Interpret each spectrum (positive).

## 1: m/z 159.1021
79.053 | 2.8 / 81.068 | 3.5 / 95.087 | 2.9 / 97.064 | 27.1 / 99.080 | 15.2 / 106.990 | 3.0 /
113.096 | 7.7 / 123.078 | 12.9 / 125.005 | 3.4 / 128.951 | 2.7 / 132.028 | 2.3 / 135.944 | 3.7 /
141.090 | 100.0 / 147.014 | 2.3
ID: Ion C8H15O3+, likely [M+H]+ of C8H14O3; structure open. This scan alone may not settle the call. Confidence 0.82. Eluted at 62 s.
Assigned peaks: 97.064: C6H9O+ (C2H6O2 lost) | 99.080: C6H11O+ (C2H4O2 lost) | 113.096: C7H13O+ (CH2O2 lost) | 141.090: C8H13O2+ (H2O lost)

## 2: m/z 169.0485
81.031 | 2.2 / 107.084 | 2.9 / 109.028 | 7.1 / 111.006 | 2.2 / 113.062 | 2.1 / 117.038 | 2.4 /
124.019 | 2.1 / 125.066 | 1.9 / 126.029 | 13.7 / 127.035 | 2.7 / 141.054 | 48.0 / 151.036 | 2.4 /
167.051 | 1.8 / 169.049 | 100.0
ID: Neutral losses: CO to 141.054, C2H4O2 to 109.028. By mass alone: 141.054 C7H9O3+. Eluted at 96 s.

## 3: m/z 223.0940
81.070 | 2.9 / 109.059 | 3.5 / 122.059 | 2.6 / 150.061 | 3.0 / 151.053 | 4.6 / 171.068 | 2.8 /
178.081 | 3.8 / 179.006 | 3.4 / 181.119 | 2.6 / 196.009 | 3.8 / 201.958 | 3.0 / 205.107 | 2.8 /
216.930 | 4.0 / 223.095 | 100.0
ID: Ion formula probably C10H16NaO4+. This scan alone may not settle the call. Eluted at 69 s.

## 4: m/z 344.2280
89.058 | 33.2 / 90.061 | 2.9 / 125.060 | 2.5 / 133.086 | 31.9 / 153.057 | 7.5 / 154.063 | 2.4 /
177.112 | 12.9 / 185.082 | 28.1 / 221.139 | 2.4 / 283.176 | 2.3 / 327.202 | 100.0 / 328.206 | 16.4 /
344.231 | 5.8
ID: [M+NH4]+ of C14H30O8; best candidate, uncertain: heptaethylene glycol, OCCOCCOCCOCCOCCOCCOCCO. This scan alone may not settle the call. Confidence 0.54. Eluted at 119 s.
Assigned peaks: 133.086: C6H13O3+ | 177.112: C8H17O4+ (C6H17NO4 lost) | 327.202: C14H31O8+ (NH3 lost) | 344.231: C14H34NO8+ (precursor)
Possible structures for C14H30O8 [M+NH4]+ (probability): heptaethylene glycol, OCCOCCOCCOCCOCCOCCOCCO: 54% | none of these: 46%

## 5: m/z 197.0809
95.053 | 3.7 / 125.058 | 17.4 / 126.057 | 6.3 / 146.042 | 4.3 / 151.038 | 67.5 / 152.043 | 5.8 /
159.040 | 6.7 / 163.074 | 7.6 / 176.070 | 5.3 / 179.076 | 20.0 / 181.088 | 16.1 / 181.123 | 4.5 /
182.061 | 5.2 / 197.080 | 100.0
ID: Ion C10H13O4+, likely [M+H]+ of C10H12O4; structure open. Eluted at 109 s.

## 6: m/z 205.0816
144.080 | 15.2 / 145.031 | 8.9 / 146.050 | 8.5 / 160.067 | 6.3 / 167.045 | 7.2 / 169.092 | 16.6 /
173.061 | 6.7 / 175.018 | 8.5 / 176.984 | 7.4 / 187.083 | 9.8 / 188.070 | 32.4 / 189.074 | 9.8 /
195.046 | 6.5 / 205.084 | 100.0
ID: No confident match or formula. Eluted at 61 s.

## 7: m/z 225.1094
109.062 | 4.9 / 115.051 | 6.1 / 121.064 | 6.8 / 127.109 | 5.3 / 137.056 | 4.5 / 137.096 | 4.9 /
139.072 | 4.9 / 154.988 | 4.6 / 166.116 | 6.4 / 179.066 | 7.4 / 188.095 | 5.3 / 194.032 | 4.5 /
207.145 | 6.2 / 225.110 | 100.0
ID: Ion formula probably C10H18NaO4+. This scan alone may not settle the call. Eluted at 65 s.

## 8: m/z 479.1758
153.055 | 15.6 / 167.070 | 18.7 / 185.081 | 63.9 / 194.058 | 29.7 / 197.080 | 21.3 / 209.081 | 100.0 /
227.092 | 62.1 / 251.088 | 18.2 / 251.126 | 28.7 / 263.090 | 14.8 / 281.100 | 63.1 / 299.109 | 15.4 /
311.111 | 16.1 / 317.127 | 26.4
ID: [M+H]+ of C20H30O13; probably Kelampayoside A, COc1cc(OC2OC(COC3OCC(O)(CO)C3O)C(O)C(O)C2O)cc(OC)c1OC or a near isomer. Class: Organooxygen compounds. Confidence 0.86. Eluted at 111 s.
Assigned peaks: 153.055: C8H9O3+ | 167.070: C9H11O3+ | 185.081: C9H13O4+ | 194.058: C10H10O4+• | 197.080: C10H13O4+ | 209.081: C11H13O4+ | 227.092: C11H15O5+ | 251.126: C14H19O4+ | 311.111: C15H19O7+ (C5H12O6 lost)
Possible structures for C20H30O13 [M+H]+ (probability): Kelampayoside A, COc1cc(OC2OC(COC3OCC(O)(CO)C3O)C(O)C(O)C2O)cc(OC)c1OC: 24% | COc1cc(OC2OC(COC3OCC(O)C(O)C3O)C(O)C(O)C2O)cc(OC)c1OC: 3% | none of these: 73%

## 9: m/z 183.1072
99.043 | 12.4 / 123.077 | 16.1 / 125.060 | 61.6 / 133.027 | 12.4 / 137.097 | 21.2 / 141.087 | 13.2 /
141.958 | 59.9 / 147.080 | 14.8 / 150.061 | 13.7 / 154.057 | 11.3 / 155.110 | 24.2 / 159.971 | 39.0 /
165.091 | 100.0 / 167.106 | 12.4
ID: No confident match or formula. Eluted at 80 s.

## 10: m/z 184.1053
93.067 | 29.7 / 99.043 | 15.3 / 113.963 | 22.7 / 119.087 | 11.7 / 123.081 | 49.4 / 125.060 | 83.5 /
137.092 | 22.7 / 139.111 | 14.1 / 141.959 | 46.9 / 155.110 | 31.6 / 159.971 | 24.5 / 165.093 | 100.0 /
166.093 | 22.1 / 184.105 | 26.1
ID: No annotation. Eluted at 86 s.

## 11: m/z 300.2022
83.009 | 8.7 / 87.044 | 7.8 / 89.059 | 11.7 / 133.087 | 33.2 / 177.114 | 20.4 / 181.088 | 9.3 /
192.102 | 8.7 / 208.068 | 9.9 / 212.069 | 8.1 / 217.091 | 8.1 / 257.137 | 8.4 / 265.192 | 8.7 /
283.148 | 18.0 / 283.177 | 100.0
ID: Ion formula probably C12H30NO7+. This scan alone may not settle the call. Eluted at 80 s.

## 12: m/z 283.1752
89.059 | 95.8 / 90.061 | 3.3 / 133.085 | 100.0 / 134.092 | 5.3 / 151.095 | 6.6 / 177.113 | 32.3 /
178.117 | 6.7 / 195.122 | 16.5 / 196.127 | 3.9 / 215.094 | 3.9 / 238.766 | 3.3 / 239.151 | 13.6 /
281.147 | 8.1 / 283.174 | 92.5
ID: [M+H]+ of C12H26O7; best candidate, uncertain: Hexaethylene glycol, OCCOCCOCCOCCOCCOCCO. This scan alone may not settle the call. Confidence 0.54. Eluted at 103 s.
Assigned peaks: 89.059: C4H9O2+ (C8H18O5 lost) | 133.085: C6H13O3+ (C6H14O4 lost) | 195.122: C8H19O5+ (C4H8O2 lost) | 283.174: C12H27O7+ (precursor)
Possible structures for C12H26O7 [M+H]+ (probability): Hexaethylene glycol, OCCOCCOCCOCCOCCOCCO: 54% | none of these: 46%

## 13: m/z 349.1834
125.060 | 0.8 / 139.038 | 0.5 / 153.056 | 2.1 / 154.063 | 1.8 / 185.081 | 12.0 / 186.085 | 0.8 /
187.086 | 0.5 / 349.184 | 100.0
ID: [M+Na]+ of C14H30O8; best candidate, uncertain: heptaethylene glycol, OCCOCCOCCOCCOCCOCCOCCO. This ion alone may not settle the call. Confidence 0.52. Eluted at 118 s.
Assigned peaks: 125.060: C7H9O2+ | 154.063: C8H10O3+• | 185.081: C9H13O4+ (C5H17NaO4 lost) | 349.184: C14H30NaO8+ (precursor)

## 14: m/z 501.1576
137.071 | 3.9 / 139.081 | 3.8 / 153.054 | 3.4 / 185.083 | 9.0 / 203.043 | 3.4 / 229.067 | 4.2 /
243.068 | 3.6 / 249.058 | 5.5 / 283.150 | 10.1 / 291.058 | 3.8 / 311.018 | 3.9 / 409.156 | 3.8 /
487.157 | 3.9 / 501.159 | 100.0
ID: Ion formula probably C20H30NaO13+. This scan alone may not settle the call. Eluted at 108 s.

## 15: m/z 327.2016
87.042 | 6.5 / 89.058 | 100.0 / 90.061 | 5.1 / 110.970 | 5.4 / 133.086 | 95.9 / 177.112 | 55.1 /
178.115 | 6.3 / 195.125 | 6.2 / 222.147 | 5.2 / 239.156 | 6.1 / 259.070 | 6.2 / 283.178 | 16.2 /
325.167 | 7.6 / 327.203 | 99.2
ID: Candidate ion formulas, none certain: C15H27N4O4+ 0.40. Eluted at 119 s.

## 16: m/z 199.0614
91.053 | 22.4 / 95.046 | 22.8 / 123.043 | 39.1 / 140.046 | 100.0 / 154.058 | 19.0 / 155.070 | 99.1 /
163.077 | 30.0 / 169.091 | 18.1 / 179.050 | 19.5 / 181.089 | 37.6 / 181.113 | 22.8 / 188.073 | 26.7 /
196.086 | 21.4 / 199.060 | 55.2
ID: Neutral losses: CO2 to 155.070. By mass alone: 155.070 C8H11O3+. Eluted at 118 s.

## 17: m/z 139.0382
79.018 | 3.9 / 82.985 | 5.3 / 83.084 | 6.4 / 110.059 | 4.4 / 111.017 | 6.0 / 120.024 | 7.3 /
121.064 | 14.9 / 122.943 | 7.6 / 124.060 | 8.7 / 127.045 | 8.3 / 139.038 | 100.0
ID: Ion formula probably C7H7O3+. This scan alone may not settle the call. Eluted at 97 s.

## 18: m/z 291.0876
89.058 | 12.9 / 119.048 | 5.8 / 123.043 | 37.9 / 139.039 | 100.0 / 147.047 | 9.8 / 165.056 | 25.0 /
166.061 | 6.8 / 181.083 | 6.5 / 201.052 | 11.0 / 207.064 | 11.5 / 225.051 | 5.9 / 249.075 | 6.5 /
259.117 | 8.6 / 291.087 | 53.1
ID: [M+H]+ of C15H14O6; best candidate, uncertain: epicatechin, Oc1cc(O)c2c(c1)OC(c1ccc(O)c(O)c1)C(O)C2. This scan alone may not settle the call. Confidence 0.54. Eluted at 67 s.
Assigned peaks: 119.048: C8H7O+ (C7H8O5 lost) | 139.039: C7H7O3+ (C8H8O3 lost) | 249.075: C13H13O5+ (C2H2O lost) | 291.087: C15H15O6+ (precursor)
Possible structures for C15H14O6 [M+H]+ (probability): epicatechin, Oc1cc(O)c2c(c1)OC(c1ccc(O)c(O)c1)C(O)C2: 54% | 2-(2,3-dihydroxyphenyl)-3,4-dihydro-2H-chromene-3,5,7-triol, Oc1cc(O)c2c(c1)OC(c1cccc(O)c1O)C(O)C2: 5% | 3`,4,4`,5,7-Pentahydroxyflavan, Oc1cc(O)c2c(c1)OC(c1ccc(O)c(O)c1)CC2O: 4% | none of these: 37%

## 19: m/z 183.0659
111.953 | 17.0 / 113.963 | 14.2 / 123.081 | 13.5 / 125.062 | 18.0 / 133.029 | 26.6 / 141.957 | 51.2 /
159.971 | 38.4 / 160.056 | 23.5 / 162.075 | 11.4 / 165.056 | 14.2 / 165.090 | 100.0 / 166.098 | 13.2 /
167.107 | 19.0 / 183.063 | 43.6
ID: Ion formula probably C9H11O4+. This scan alone may not settle the call. Eluted at 68 s.

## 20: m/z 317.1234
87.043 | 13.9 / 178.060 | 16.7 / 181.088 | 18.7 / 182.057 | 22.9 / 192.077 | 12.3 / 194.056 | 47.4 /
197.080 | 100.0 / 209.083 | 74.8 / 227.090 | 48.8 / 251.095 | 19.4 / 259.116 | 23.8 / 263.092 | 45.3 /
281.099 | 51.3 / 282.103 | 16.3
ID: Composition C14H21O8+; not identified further. This scan alone may not settle the call. Eluted at 112 s.

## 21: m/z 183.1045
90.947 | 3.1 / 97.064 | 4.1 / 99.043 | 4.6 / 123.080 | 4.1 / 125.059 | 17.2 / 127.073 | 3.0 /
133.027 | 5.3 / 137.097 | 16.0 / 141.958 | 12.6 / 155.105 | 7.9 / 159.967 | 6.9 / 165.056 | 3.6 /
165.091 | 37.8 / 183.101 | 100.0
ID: Unknown. Eluted at 81 s.

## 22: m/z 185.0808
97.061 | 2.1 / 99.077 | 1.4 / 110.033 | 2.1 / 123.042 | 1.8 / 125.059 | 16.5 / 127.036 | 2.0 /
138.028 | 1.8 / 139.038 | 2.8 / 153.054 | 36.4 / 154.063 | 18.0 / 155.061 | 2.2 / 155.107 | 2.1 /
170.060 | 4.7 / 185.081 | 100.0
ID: [M+H]+ of C9H12O4; probably 3,4,5-Trimethoxyphenol, COc1cc(O)cc(OC)c1OC or a near isomer. Class: Phenols. This scan alone may not settle the call. Confidence 0.74. Eluted at 120 s.
Assigned peaks: 125.059: C7H9O2+ (C2H4O2 lost) | 139.038: C7H7O3+ (C2H6O lost) | 153.054: C8H9O3+ (CH4O lost) | 154.063: C8H10O3+•
Possible structures for C9H12O4 [M+H]+ (probability): 3,4,5-Trimethoxyphenol, COc1cc(O)cc(OC)c1OC: 31% | 2,4,5-trimethoxyphenol, COc1cc(OC)c(OC)cc1O: 14% | 2,3,5-trimethoxyphenol, COc1cc(O)c(OC)c(OC)c1: 4% | 2,4,6-Trimethoxyphenol, COc1cc(OC)c(O)c(OC)c1: 4% | none of these: 47%

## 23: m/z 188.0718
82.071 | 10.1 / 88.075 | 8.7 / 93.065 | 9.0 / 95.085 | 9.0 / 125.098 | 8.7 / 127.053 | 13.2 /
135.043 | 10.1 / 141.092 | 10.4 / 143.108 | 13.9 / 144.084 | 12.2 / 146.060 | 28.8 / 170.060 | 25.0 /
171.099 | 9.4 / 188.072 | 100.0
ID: Neutral losses: H2O to 170.060. By mass alone: 95.085 C7H11+, 88.075 C4H10NO+. Eluted at 56 s.

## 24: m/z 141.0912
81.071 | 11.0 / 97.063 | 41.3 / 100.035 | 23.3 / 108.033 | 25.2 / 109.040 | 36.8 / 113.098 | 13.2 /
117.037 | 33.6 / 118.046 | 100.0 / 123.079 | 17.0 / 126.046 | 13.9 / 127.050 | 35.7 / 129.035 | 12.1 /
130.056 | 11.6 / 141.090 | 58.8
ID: Composition C8H13O2+; not identified further. This scan alone may not settle the call. Some main peaks are unassigned, so the spectrum may be mixed. Eluted at 58 s.

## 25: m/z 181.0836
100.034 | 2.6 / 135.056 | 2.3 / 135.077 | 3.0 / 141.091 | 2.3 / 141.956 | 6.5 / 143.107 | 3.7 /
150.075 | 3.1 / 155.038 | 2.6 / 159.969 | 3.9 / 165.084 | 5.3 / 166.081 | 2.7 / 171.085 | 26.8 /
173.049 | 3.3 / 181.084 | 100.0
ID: Ion formula probably C8H14NaO3+. This scan alone may not settle the call. Eluted at 56 s.

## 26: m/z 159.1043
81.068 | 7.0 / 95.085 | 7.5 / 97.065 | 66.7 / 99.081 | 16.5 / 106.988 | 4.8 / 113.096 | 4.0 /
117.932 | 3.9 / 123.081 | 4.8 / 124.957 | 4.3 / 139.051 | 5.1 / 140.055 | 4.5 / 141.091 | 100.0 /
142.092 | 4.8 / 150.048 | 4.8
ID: Ion C8H15O3+, likely [M+H]+ of C8H14O3; structure open. Confidence 0.87. Eluted at 59 s.
Assigned peaks: 95.085: C7H11+ (CH2O2 + H2O lost) | 97.065: C6H9O+ (C2H6O2 lost) | 99.081: C6H11O+ (C2H4O2 lost) | 113.096: C7H13O+ (CH2O2 lost) | 123.081: C8H11O+ (2 H2O lost) | 141.091: C8H13O2+ (H2O lost)

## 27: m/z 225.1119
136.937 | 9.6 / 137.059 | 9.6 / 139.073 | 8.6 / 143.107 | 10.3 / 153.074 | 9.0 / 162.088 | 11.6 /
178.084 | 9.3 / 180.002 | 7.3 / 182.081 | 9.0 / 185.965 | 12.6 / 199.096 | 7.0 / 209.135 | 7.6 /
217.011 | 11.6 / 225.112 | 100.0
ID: Ion formula probably C12H17O4+. This scan alone may not settle the call. Eluted at 61 s.

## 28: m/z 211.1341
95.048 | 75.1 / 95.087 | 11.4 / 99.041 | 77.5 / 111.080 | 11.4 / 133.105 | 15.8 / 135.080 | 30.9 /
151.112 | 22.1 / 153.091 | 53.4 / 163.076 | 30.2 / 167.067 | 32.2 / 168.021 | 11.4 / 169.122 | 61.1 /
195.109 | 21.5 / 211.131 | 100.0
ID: By mass alone: 151.112 C10H15O+. Eluted at 120 s.

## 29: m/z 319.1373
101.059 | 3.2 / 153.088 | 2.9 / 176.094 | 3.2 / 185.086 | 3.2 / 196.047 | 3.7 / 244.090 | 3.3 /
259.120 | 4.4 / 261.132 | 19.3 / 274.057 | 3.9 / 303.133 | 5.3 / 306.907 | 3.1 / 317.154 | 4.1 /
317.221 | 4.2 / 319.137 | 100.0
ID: Ion formula probably C12H24NaO8+. This scan alone may not settle the call. Eluted at 104 s.
